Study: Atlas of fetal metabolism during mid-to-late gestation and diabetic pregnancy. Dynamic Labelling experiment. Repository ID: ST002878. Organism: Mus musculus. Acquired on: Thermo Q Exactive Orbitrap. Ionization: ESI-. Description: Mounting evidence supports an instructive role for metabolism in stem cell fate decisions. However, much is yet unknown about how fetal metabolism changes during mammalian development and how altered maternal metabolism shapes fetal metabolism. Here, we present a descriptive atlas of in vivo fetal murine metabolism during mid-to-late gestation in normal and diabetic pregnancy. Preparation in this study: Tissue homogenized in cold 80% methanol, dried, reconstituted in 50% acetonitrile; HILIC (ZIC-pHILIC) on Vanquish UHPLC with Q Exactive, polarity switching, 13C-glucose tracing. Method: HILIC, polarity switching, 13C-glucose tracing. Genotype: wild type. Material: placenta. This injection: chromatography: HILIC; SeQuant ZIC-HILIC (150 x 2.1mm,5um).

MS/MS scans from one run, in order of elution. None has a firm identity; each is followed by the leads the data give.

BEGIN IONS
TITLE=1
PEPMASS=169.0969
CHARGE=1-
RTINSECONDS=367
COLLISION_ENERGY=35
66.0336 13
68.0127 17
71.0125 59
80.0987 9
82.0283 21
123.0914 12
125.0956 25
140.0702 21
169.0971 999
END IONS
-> Ion formula probably C8H13N2O2-. The call may need more than this one scan.

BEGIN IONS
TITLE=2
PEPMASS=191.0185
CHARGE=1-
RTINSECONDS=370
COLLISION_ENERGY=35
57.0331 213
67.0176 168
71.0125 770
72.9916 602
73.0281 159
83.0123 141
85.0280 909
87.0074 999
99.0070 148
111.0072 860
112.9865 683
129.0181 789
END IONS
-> Ion formula C6H7O7-; adduct and structure open. A better scan would help confirm this.

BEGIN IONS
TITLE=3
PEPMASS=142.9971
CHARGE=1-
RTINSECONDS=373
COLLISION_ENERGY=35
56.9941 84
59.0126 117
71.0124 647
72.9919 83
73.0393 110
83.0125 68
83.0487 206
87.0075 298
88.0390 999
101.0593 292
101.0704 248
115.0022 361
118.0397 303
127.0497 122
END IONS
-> Ion formula C5H3O5-; adduct and structure open. A better scan would help confirm this. Much of the strong signal is not assigned to this ion.
